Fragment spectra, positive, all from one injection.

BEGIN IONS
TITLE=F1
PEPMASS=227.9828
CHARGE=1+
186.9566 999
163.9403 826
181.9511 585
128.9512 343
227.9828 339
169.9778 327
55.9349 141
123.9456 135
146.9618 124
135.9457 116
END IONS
Reads as inorganic or metal-containing ion. RT = 303 s

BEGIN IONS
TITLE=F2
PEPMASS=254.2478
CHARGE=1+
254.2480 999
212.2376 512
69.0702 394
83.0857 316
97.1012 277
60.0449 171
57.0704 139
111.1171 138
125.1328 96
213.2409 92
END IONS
Likely formula C16H31NO ([M+H]+, ion C16H32NO+). RT = 366 s.
Peak assignments: 57.0704 C4H9+ (C12H23NO lost) | 60.0449 C2H6NO+ (C14H26 lost) | 69.0702 C5H9+ (C11H23NO lost) | 83.0857 C6H11+ (C10H21NO lost) | 97.1012 C7H13+ (C9H19NO lost) | 111.1171 C8H15+ (C8H17NO lost) | 125.1328 C9H17+ (C7H15NO lost) | 212.2376 C14H30N+ (C2H2O lost) | 254.2480 C16H32NO+ (precursor)

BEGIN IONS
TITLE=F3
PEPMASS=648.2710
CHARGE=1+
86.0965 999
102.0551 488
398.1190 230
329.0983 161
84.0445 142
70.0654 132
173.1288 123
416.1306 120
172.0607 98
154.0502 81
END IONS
Likely formula C26H41N5O14 ([M+H]+, ion C26H42N5O14+). Class: Carboxylic acids and derivatives. RT = 221 s.
Peak assignments: 70.0654 C4H8N+ | 84.0445 C4H6NO+ | 86.0965 C5H12N+ | 102.0551 C4H8NO2+ | 154.0502 C7H8NO3+ | 172.0607 C7H10NO4+ | 173.1288 C8H17N2O2+ | 329.0983 C13H17N2O8+ | 398.1190 C16H20N3O9+ | 416.1306 C16H22N3O10+

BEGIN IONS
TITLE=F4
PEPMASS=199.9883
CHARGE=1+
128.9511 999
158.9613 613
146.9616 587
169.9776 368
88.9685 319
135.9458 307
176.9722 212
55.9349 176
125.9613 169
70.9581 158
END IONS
Reads as inorganic or metal-containing ion. RT = 210 s

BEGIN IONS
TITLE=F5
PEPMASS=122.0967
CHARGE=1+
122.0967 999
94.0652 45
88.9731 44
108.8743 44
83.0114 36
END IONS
Likely formula C8H11N ([M+H]+, ion C8H12N+). RT = 394 s

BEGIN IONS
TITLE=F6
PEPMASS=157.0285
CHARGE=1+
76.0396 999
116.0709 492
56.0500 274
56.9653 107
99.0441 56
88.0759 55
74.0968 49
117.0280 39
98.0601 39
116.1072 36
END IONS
By mass alone: 76.0396 C2H6NO2+. RT = 347 s

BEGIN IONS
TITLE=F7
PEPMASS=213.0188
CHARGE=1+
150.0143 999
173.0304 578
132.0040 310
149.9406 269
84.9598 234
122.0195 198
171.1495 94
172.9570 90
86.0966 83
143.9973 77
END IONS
Unknown. RT = 342 s

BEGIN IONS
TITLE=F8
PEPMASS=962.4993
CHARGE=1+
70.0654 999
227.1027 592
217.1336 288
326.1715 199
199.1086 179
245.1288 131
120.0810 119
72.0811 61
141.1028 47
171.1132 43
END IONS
Likely formula C48H67N9O12 ([M+H]+, ion C48H68N9O12+). RT = 314 s.
Possible structures for C48H67N9O12 [M+H]+ (probability): 0.10 CC(NC(=O)C(N)C(C)C)C(=O)N1CCCC1C(=O)NC(Cc1ccccc1)C(=O)N1CCCC1C(=O)NC(CCC(=O)O)C(=O)NC(C(=O)NC(Cc1ccccc1)C(=O)NCC(=O)O)C(C)C (in silico) | 0.90 something else
Peak assignments: 70.0654 C4H8N+ | 72.0811 C4H10N+ | 120.0810 C8H10N+ | 141.1028 C7H13N2O+ | 171.1132 C8H15N2O2+ | 199.1086 C9H15N2O3+ | 217.1336 C13H17N2O+ | 227.1027 C10H15N2O4+ | 245.1288 C14H17N2O2+

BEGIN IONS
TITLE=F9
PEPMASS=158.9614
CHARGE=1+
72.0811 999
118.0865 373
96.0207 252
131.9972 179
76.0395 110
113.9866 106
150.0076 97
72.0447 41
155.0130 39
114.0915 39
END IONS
Unassigned. RT = 473 s

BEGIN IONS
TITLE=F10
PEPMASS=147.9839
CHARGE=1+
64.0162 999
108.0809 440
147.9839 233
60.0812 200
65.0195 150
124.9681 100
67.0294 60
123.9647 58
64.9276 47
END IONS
No annotation. RT = 413 s

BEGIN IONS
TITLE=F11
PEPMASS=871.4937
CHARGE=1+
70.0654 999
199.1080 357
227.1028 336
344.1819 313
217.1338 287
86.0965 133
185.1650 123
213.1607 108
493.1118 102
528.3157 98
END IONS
By mass alone: 86.0965 C5H12N+, 70.0654 C4H8N+. RT = 302 s

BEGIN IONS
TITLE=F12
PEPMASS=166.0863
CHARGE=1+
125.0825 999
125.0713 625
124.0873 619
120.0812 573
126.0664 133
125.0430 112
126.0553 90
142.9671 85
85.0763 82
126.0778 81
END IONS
Likely formula C9H11NO2 ([M+H]+, ion C9H12NO2+). RT = 368 s

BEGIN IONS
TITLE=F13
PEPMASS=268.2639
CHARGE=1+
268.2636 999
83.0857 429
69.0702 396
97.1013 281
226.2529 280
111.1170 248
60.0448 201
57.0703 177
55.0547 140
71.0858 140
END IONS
Ion formula probably C17H34NO+. RT = 367 s.
Peak assignments: 55.0547 C4H7+ | 57.0703 C4H9+ | 60.0448 C2H6NO+ | 69.0702 C5H9+ (C12H25NO lost) | 71.0858 C5H11+ (C12H23NO lost) | 83.0857 C6H11+ (C11H23NO lost) | 97.1013 C7H13+ (C10H21NO lost) | 111.1170 C8H15+ (C9H19NO lost) | 226.2529 C15H32N+ (C2H2O lost) | 268.2636 C17H34NO+ (precursor)

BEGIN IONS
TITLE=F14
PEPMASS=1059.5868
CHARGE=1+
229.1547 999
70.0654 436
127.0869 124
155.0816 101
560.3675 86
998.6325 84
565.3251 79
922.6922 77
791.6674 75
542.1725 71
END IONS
Ion formula probably C52H87N2O20+. RT = 282 s.
Peak assignments: 70.0654 C4H8N+ | 127.0869 C6H11N2O+ | 155.0816 C7H11N2O2+ | 229.1547 C11H21N2O3+

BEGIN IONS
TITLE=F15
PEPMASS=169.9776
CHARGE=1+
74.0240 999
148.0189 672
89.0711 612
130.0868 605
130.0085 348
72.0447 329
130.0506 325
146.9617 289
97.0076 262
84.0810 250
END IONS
By mass alone: 74.0240 C2H4NO2+. RT = 509 s

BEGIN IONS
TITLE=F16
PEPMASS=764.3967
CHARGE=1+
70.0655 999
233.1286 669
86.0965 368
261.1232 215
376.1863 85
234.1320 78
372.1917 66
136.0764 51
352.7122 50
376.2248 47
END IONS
Ion formula probably C39H54N7O9+. RT = 341 s.
Peak assignments: 70.0655 C4H8N+ | 86.0965 C5H12N+ | 136.0764 C8H10NO+ | 233.1286 C13H17N2O2+ | 261.1232 C14H17N2O3+ | 372.1917 C20H26N3O4+ | 376.1863 C19H26N3O5+

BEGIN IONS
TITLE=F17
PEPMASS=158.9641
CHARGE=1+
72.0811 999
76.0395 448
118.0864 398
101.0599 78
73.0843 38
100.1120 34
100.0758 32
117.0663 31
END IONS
No annotation. RT = 415 s

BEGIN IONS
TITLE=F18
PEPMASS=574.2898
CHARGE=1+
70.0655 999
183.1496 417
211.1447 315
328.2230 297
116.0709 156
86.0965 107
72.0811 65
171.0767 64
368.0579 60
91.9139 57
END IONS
Likely formula C25H43N5O8S ([M+H]+, ion C25H44N5O8S+). This scan alone may not settle the call. RT = 256 s.
Peak assignments: 70.0655 C4H8N+ | 72.0811 C4H10N+ | 86.0965 C5H12N+ | 116.0709 C5H10NO2+ | 171.0767 C7H11N2O3+ | 183.1496 C10H19N2O+ | 211.1447 C11H19N2O2+ | 328.2230 C16H30N3O4+

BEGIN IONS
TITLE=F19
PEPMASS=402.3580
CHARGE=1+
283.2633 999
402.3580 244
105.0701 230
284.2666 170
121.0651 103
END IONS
Ion formula probably C23H48NO4+. RT = 373 s.
Possible structures for C23H48NO4 [M]+ (probability): 0.30 2-hexadecanoyloxyethyl-bis(2-hydroxyethyl)-methylazanium, CCCCCCCCCCCCCCCC(=O)OCC[N+](C)(CCO)CCO | 0.70 something else
Peak assignments: 105.0701 C8H9+ | 121.0651 C8H9O+ | 283.2633 C18H35O2+ (C5H13NO2 lost) | 402.3580 C23H48NO4+ (precursor)

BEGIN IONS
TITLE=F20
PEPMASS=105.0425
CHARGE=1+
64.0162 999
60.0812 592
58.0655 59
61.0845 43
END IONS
Ion formula probably C4H6N2Na+. This scan alone may not settle the call. RT = 411 s.
Peak assignments: 64.0162 C2H3NNa+ (C2H3N lost)

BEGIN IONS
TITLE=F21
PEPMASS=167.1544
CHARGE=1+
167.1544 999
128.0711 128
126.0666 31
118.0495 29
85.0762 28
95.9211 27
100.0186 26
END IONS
By mass alone: 85.0762 C4H9N2+. RT = 386 s

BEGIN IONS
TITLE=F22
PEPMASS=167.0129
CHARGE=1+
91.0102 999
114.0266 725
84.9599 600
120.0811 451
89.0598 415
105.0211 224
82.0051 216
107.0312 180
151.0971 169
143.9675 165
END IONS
Not annotated. RT = 464 s

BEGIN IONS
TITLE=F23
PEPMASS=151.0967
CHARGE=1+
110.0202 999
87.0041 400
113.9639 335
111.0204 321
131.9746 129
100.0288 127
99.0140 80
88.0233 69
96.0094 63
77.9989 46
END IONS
Ion formula probably C6H15O4+. Much of the strong signal is not assigned to this ion. RT = 305 s

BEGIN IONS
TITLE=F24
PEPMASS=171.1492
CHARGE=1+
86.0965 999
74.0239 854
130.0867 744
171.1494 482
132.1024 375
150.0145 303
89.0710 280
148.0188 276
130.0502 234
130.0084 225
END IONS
Ion formula probably C9H19N2O+. Possibly formed in the source. Much of the strong signal is not assigned to this ion. RT = 266 s

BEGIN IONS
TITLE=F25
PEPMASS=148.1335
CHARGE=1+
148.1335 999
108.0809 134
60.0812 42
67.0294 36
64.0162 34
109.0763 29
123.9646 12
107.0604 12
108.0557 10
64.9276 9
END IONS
By mass alone: 60.0812 C3H10N+. RT = 413 s

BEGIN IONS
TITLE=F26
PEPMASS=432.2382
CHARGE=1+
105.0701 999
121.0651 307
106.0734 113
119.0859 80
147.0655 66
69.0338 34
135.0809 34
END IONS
Ion formula probably C24H34NO6+. RT = 374 s.
Peak assignments: 105.0701 C8H9+ | 119.0859 C9H11+ | 121.0651 C8H9O+ | 147.0655 C6H11O4+

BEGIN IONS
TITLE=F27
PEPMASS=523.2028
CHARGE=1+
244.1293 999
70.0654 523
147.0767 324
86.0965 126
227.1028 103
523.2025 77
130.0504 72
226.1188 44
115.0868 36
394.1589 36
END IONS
Likely formula C21H32N4O10 ([M+Na]+, ion C21H32N4NaO10+). This ion alone may not settle the call. RT = 203 s.
Peak assignments: 70.0654 C4H8N+ | 86.0965 C5H12N+ | 130.0504 C5H8NO3+ | 147.0767 C5H11N2O3+ | 226.1188 C10H16N3O3+ | 227.1028 C10H15N2O4+ | 244.1293 C10H18N3O4+ | 523.2025 C21H32N4NaO10+ (precursor)

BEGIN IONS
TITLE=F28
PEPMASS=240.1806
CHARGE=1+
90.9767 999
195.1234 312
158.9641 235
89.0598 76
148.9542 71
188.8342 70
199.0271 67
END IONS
Losses from the precursor: C2H7N to 195.1234. RT = 402 s

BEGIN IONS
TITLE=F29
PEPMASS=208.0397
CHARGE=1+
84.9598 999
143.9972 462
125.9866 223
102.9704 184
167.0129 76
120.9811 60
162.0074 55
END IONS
Reads as calcium adduct ion (CaC7H10N3O2+). RT = 484 s

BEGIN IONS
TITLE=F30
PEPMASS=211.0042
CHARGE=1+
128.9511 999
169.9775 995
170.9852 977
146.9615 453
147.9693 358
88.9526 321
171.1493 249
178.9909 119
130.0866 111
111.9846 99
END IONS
Reads as inorganic or metal-containing ion. RT = 444 s

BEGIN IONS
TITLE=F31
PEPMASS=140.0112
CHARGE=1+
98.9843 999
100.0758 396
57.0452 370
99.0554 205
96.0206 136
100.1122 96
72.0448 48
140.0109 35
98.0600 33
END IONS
Losses from the precursor: CO2 to 96.0206. RT = 459 s

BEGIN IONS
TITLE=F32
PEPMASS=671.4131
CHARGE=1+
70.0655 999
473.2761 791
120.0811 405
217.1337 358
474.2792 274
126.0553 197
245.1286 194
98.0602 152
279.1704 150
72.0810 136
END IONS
[M+H]+ of C35H54N6O7; a weak lead is CC(C)CC(NC(=O)C(Cc1ccccc1)NC(=O)C1CCCN1C(=O)C1CCCN1C(=O)C(NC(=O)C(N)C(C)C)C(C)C)C(=O)O or something close to it. Class: Polypeptides. RT = 310 s.
Possible structures for C35H54N6O7 [M+H]+ (probability): 0.60 CC(C)CC(NC(=O)C(Cc1ccccc1)NC(=O)C1CCCN1C(=O)C1CCCN1C(=O)C(NC(=O)C(N)C(C)C)C(C)C)C(=O)O | 0.04 CCC(C)C(NC(=O)C(Cc1ccccc1)NC(=O)C1CCCN1C(=O)C1CCCN1C(=O)C(NC(=O)C(N)C(C)C)C(C)C)C(=O)O (in silico) | 0.36 something else
Peak assignments: 70.0655 C4H8N+ | 72.0810 C4H10N+ | 98.0602 C5H8NO+ | 120.0811 C8H10N+ | 126.0553 C6H8NO2+ | 217.1337 C13H17N2O+ | 245.1286 C14H17N2O2+ | 279.1704 C15H23N2O3+ | 473.2761 C25H37N4O5+ (C10H18N2O2 lost)

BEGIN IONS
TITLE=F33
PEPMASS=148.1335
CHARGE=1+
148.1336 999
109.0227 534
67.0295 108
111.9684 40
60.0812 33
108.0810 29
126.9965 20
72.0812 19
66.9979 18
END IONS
By mass alone: 60.0812 C3H10N+. RT = 380 s

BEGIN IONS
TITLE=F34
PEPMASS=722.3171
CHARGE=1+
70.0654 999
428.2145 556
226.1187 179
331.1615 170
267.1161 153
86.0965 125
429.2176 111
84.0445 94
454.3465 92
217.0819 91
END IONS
Likely formula C32H47N7O10S ([M+H]+, ion C32H48N7O10S+). Class: Polypeptides. This scan alone may not settle the call. RT = 214 s.
Possible structures for C32H47N7O10S [M+H]+ (probability): 0.12 CS(=O)CCC(N)C(=O)NC(Cc1ccccc1)C(=O)N1CCCC1C(=O)N1CCCC1C(=O)NC(CCC(N)=O)C(=O)NC(CO)C(=O)O (in silico) | 0.88 something else
Peak assignments: 70.0654 C4H8N+ | 84.0445 C4H6NO+ | 86.0965 C5H12N+ | 217.0819 C8H13N2O5+ | 226.1187 C10H16N3O3+ | 428.2145 C18H30N5O7+

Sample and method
Organism: Staphylococcus aureus
Mass spectrometer: Q Exactive
Preparation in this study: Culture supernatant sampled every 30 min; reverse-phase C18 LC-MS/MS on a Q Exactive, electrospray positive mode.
Strain: USA300
Medium: cation-adjusted Mueller-Hinton broth
Method: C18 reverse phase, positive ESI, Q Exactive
Material: culture supernatant
Time: 190 min
Title: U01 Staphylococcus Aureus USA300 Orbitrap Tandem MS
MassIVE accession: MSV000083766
